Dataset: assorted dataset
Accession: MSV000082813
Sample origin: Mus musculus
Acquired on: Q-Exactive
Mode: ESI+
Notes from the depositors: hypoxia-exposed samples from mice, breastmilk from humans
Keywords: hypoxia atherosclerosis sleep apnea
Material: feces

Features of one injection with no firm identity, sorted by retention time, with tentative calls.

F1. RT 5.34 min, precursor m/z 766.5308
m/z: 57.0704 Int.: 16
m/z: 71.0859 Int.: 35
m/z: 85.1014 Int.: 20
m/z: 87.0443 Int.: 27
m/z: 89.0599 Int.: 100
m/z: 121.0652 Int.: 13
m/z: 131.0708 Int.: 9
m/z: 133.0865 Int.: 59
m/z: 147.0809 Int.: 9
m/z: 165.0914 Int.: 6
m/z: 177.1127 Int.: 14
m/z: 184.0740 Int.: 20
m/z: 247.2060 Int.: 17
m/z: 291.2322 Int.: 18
[M+NH4]+ of C39H72O13; a weak lead is CCCCCCCCCc1ccc(OCCOCCOCCOCCOCCOCCOCCOCCOCCOCCOCCOCCO)cc1 or something close to it.
Chance of each structure for C39H72O13 [M+NH4]+: CCCCCCCCCc1ccc(OCCOCCOCCOCCOCCOCCOCCOCCOCCOCCOCCOCCO)cc1, p=0.33 | CCCCCCC(C)(C)c1ccc(OCCOCCOCCOCCOCCOCCOCCOCCOCCOCCOCCOCCO)cc1, p=0.04 | none of these, p=0.63
Peak formulas, by exact mass: m/z 291.2322 C19H31O2+ | m/z 247.2060 C17H27O+ | m/z 184.0740 C9H12O4+• | m/z 177.1127 C8H17O4+ | m/z 165.0914 C10H13O2+ | m/z 147.0809 C10H11O+ | m/z 133.0865 C6H13O3+ | m/z 131.0708 C6H11O3+ | m/z 121.0652 C8H9O+ | m/z 89.0599 C4H9O2+ | m/z 87.0443 C4H7O2+ | m/z 85.1014 C6H13+ | m/z 71.0859 C5H11+ | m/z 57.0704 C4H9+

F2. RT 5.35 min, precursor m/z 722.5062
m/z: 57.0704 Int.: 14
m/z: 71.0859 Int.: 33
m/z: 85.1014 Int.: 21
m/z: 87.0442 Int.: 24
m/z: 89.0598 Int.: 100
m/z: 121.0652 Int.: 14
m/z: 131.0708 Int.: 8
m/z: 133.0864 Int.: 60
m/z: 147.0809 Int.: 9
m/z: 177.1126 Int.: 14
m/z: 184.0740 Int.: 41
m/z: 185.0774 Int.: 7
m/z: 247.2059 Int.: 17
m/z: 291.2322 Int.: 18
Low-mass fragments fit 133.0864 C6H13O3+, 131.0708 C6H11O3+, 121.0652 C8H9O+, 89.0598 C4H9O2+, 87.0442 C4H7O2+, 85.1014 C6H13+, 71.0859 C5H11+, 57.0704 C4H9+. No formula scored well. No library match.

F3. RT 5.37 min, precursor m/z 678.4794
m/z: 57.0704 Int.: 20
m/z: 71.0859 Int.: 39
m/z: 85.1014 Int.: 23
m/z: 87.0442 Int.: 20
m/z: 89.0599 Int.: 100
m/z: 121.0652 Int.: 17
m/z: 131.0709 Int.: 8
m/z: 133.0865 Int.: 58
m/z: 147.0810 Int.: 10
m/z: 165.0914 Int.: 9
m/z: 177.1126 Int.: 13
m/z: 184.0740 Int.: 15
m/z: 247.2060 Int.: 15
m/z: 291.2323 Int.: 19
[M+NH4]+ of C35H64O11; a weak lead is CCCCCCCCCc1ccc(OCCOCCOCCOCCOCCOCCOCCOCCOCCOCCO)cc1 or something close to it.
Chance of each structure for C35H64O11 [M+NH4]+: CCCCCCCCCc1ccc(OCCOCCOCCOCCOCCOCCOCCOCCOCCOCCO)cc1, p=0.17 | CCCCCCC(C)(C)c1ccc(OCCOCCOCCOCCOCCOCCOCCOCCOCCOCCO)cc1, p=0.14 | CC(C)CC(C)CC(C)c1ccc(OCCOCCOCCOCCOCCOCCOCCOCCOCCOCCO)cc1, p=0.06 | none of these, p=0.63
Peak formulas, by exact mass: m/z 291.2323 C19H31O2+ | m/z 247.2060 C17H27O+ | m/z 184.0740 C9H12O4+• | m/z 177.1126 C8H17O4+ | m/z 165.0914 C10H13O2+ | m/z 147.0810 C10H11O+ | m/z 133.0865 C6H13O3+ | m/z 131.0709 C6H11O3+ | m/z 121.0652 C8H9O+ | m/z 89.0599 C4H9O2+ | m/z 87.0442 C4H7O2+ | m/z 85.1014 C6H13+ | m/z 71.0859 C5H11+ | m/z 57.0704 C4H9+

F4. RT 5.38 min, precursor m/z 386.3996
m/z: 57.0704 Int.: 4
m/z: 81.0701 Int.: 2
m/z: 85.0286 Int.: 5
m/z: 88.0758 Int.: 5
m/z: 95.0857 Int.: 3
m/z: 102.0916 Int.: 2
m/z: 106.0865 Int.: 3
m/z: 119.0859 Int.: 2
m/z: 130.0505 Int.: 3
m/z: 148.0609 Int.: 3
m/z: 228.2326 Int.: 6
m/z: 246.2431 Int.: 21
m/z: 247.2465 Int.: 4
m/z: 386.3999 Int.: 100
Tentative composition C24H52NO2+.
Chance of each structure: lignoceric acid, CCCCCCCCCCCCCCCCCCCCCCCC(=O)O as [M+NH4]+, p=0.07 | N,N-didecoxybutan-1-amine, CCCCCCCCCCON(CCCC)OCCCCCCCCCC as [M+H]+, p=0.04 | Bis-(2-decyloxy-ethyl)-amine, CCCCCCCCCCOCCNCCOCCCCCCCCCC as [M+H]+, p=0.04 | none of these, p=0.85
Peak formulas, by exact mass: m/z 386.3999 C24H52NO2+ precursor | m/z 246.2431 C14H32NO2+ | m/z 228.2326 C14H30NO+ | m/z 106.0865 C4H12NO2+ | m/z 102.0916 C5H12NO+ | m/z 95.0857 C7H11+ | m/z 88.0758 C4H10NO+ | m/z 81.0701 C6H9+ | m/z 57.0704 C4H9+

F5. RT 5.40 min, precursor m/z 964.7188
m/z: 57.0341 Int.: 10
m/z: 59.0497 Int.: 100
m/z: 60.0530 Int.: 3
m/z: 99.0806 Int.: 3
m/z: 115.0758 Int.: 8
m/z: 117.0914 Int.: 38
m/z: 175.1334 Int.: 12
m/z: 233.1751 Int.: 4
Likely CC(O)COC(C)COC(C)COC(C)COC(C)COC(C)COC(C)COC(C)COC(C)COC(C)COC(C)COC(C)COC(C)COC(C)COC(C)COC(C)CO (C48H98O17, [M+NH4]+). Class: Organooxygen compounds.
Chance of each structure for C48H98O17 [M+NH4]+: CC(O)COC(C)COC(C)COC(C)COC(C)COC(C)COC(C)COC(C)COC(C)COC(C)COC(C)COC(C)COC(C)COC(C)COC(C)COC(C)CO, p=0.74 | none of these, p=0.26
Peak formulas, by exact mass: m/z 175.1334 C9H19O3+ | m/z 117.0914 C6H13O2+ | m/z 115.0758 C6H11O2+ | m/z 59.0497 C3H7O+ | m/z 57.0341 C3H5O+

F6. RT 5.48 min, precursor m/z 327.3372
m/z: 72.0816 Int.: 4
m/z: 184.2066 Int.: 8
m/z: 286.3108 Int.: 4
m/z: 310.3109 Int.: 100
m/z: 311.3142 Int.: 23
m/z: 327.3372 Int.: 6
C20H43N2O+; most likely C20H42N2O as [M+H]+. No structure assigned. Class: Fatty Acyls.
Chance of each structure for C20H42N2O [M+H]+: palmitoylputrescine, CCCCCCCCCCCCCCCC(=O)NCCCCN, p=0.30 | N-(2-aminoethyl)octadecanamide, CCCCCCCCCCCCCCCCCC(=O)NCCN, p=0.04 | none of these, p=0.66
Peak formulas, by exact mass: m/z 327.3372 C20H43N2O+ precursor | m/z 310.3109 C20H40NO+ (loss of NH3) | m/z 184.2066 C12H26N+

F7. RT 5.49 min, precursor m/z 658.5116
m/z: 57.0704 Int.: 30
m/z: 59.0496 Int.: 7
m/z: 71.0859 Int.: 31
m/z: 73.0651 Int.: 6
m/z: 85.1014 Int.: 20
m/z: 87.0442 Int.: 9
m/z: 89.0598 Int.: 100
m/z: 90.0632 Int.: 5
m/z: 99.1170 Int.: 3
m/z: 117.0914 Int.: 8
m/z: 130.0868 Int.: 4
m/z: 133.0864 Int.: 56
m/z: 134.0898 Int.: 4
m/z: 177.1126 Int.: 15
[M+NH4]+ of C33H68O11; a weak lead is C13-Alcohol-10-ethoxylate, CCCCCCCCCCCCCOCCOCCOCCOCCOCCOCCOCCOCCOCCOCCO or something close to it. Class: Organooxygen compounds.
Chance of each structure for C33H68O11 [M+NH4]+: C13-Alcohol-10-ethoxylate, CCCCCCCCCCCCCOCCOCCOCCOCCOCCOCCOCCOCCOCCOCCO, p=0.38 | CC(C)CCCCCCCCCCOCCOCCOCCOCCOCCOCCOCCOCCOCCOCCO, p=0.04 | none of these, p=0.58
Peak formulas, by exact mass: m/z 177.1126 C8H17O4+ | m/z 133.0864 C6H13O3+ | m/z 117.0914 C6H13O2+ | m/z 89.0598 C4H9O2+ | m/z 87.0442 C4H7O2+ | m/z 85.1014 C6H13+ | m/z 73.0651 C4H9O+ | m/z 71.0859 C5H11+ | m/z 59.0496 C3H7O+ | m/z 57.0704 C4H9+

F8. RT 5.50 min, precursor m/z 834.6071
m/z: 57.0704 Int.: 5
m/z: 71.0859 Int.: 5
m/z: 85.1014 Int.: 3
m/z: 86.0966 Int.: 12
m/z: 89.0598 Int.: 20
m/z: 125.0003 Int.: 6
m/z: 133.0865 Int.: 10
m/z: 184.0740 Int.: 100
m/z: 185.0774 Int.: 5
Low-mass fragments fit 133.0865 C6H13O3+, 89.0598 C4H9O2+, 86.0966 C5H12N+, 71.0859 C5H11+. No formula scored well. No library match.

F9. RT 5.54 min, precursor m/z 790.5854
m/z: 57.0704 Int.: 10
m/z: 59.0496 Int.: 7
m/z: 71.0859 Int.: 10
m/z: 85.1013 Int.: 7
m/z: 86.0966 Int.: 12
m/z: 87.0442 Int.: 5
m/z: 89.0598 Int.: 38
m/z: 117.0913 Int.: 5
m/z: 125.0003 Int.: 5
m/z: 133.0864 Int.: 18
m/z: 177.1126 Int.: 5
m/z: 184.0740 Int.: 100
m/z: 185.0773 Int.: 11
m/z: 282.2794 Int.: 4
Low-mass fragments fit 133.0864 C6H13O3+, 117.0913 C6H13O2+, 89.0598 C4H9O2+, 87.0442 C4H7O2+, 86.0966 C5H12N+, 85.1013 C6H13+, 71.0859 C5H11+, 59.0496 C3H7O+, 57.0704 C4H9+. No formula scored well. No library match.

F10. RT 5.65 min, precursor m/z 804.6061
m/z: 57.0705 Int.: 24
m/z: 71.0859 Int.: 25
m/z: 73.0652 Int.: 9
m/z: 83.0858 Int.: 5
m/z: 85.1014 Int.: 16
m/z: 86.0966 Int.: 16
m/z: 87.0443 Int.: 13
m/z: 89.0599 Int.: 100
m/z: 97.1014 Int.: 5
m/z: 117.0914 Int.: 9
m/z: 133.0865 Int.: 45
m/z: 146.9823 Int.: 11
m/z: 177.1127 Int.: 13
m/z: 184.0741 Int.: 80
Low-mass fragments fit 133.0865 C6H13O3+, 117.0914 C6H13O2+, 89.0599 C4H9O2+, 87.0443 C4H7O2+, 86.0966 C5H12N+, 85.1014 C6H13+, 73.0652 C4H9O+, 71.0859 C5H11+, 57.0705 C4H9+. No formula scored well. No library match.

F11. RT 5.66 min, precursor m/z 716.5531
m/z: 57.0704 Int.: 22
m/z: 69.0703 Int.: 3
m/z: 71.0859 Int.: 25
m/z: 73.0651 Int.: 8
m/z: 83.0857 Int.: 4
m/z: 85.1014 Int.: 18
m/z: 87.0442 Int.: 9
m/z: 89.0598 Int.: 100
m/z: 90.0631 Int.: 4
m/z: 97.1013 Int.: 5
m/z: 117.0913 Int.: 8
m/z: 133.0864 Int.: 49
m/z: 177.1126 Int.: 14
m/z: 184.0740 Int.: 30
[M+NH4]+ of C36H74O12; a weak lead is CCCCCCCCCCCCCCOCCOCCOCCOCCOCCOCCOCCOCCOCCOCCOCCO or something close to it. Class: Organooxygen compounds.
Chance of each structure for C36H74O12 [M+NH4]+: CCCCCCCCCCCCCCOCCOCCOCCOCCOCCOCCOCCOCCOCCOCCOCCO, p=0.55 | none of these, p=0.45
Peak formulas, by exact mass: m/z 184.0740 C9H12O4+• | m/z 177.1126 C8H17O4+ | m/z 133.0864 C6H13O3+ | m/z 117.0913 C6H13O2+ | m/z 97.1013 C7H13+ | m/z 89.0598 C4H9O2+ | m/z 87.0442 C4H7O2+ | m/z 85.1014 C6H13+ | m/z 83.0857 C6H11+ | m/z 73.0651 C4H9O+ | m/z 71.0859 C5H11+ | m/z 57.0704 C4H9+

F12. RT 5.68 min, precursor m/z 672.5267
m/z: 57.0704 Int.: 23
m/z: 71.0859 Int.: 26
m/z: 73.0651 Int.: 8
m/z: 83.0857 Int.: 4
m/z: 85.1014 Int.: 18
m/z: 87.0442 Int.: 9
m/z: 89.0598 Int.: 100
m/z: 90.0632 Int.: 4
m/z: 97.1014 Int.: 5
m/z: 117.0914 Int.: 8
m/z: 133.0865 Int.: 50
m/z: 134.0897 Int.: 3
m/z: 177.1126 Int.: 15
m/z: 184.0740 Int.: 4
[M+NH4]+ of C34H70O11; a weak lead is CCCCCCCCCCCCCCOCCOCCOCCOCCOCCOCCOCCOCCOCCOCCO or something close to it. Class: Organooxygen compounds.
Chance of each structure for C34H70O11 [M+NH4]+: CCCCCCCCCCCCCCOCCOCCOCCOCCOCCOCCOCCOCCOCCOCCO, p=0.59 | none of these, p=0.41
Peak formulas, by exact mass: m/z 177.1126 C8H17O4+ | m/z 133.0865 C6H13O3+ | m/z 117.0914 C6H13O2+ | m/z 97.1014 C7H13+ | m/z 89.0598 C4H9O2+ | m/z 87.0442 C4H7O2+ | m/z 85.1014 C6H13+ | m/z 83.0857 C6H11+ | m/z 73.0651 C4H9O+ | m/z 71.0859 C5H11+ | m/z 57.0704 C4H9+

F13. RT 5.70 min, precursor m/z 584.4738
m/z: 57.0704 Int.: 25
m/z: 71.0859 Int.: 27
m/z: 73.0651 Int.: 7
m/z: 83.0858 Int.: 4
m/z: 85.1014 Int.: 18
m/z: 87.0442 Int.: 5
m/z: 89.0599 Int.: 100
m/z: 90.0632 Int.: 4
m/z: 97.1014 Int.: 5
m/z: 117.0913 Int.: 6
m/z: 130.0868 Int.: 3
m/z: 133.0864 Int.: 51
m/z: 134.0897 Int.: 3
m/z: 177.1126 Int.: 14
[M+NH4]+ of C30H62O9; a weak lead is CCCCCCCCCCCCCCOCCOCCOCCOCCOCCOCCOCCOCCO or something close to it. Class: Organooxygen compounds.
Chance of each structure for C30H62O9 [M+NH4]+: CCCCCCCCCCCCCCOCCOCCOCCOCCOCCOCCOCCOCCO, p=0.50 | none of these, p=0.50
Peak formulas, by exact mass: m/z 177.1126 C8H17O4+ | m/z 133.0864 C6H13O3+ | m/z 117.0913 C6H13O2+ | m/z 97.1014 C7H13+ | m/z 89.0599 C4H9O2+ | m/z 87.0442 C4H7O2+ | m/z 85.1014 C6H13+ | m/z 73.0651 C4H9O+ | m/z 71.0859 C5H11+ | m/z 57.0704 C4H9+

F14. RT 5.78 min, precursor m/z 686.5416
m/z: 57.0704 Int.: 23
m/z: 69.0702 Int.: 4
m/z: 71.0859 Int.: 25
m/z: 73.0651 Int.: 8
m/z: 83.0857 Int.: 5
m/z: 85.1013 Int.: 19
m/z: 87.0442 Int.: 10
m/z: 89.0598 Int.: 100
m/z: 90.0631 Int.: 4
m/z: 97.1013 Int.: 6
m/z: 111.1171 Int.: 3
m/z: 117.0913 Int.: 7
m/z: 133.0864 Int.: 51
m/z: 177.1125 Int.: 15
[M+NH4]+ of C35H72O11; a weak lead is CCCCCCCCCCCCCCCOCCOCCOCCOCCOCCOCCOCCOCCOCCOCCO or something close to it. Class: Organooxygen compounds.
Chance of each structure for C35H72O11 [M+NH4]+: CCCCCCCCCCCCCCCOCCOCCOCCOCCOCCOCCOCCOCCOCCOCCO, p=0.40 | none of these, p=0.60
Peak formulas, by exact mass: m/z 177.1125 C8H17O4+ | m/z 133.0864 C6H13O3+ | m/z 117.0913 C6H13O2+ | m/z 97.1013 C7H13+ | m/z 89.0598 C4H9O2+ | m/z 87.0442 C4H7O2+ | m/z 85.1013 C6H13+ | m/z 83.0857 C6H11+ | m/z 73.0651 C4H9O+ | m/z 71.0859 C5H11+ | m/z 57.0704 C4H9+

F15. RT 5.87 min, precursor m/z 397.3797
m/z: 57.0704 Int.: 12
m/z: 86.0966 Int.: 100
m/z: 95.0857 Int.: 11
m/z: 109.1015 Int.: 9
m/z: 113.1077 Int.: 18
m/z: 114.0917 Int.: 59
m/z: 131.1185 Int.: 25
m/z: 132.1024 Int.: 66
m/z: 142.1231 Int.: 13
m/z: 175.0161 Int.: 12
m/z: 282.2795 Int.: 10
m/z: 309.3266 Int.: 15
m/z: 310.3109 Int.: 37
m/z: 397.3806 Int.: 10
C24H49N2O2+; most likely C24H48N2O2 as [M+H]+. No structure assigned.
Chance of each structure for C24H48N2O2 [M+H]+: N-[(2S)-1-amino-4-methyl-1-oxopentan-2-yl]octadecanamide, CCCCCCCCCCCCCCCCCC(=O)NC(CC(C)C)C(N)=O, p=0.39 | none of these, p=0.61
Peak formulas, by exact mass: m/z 397.3806 C24H49N2O2+ precursor | m/z 310.3109 C20H40NO+ (loss of C4H9NO) | m/z 309.3266 C20H41N2+ (loss of C4H8O2) | m/z 282.2795 C18H36NO+ | m/z 142.1231 C8H16NO+ | m/z 132.1024 C6H14NO2+ | m/z 131.1185 C6H15N2O+ | m/z 114.0917 C6H12NO+ | m/z 113.1077 C6H13N2+ | m/z 109.1015 C8H13+ | m/z 95.0857 C7H11+ | m/z 86.0966 C5H12N+ | m/z 57.0704 C4H9+
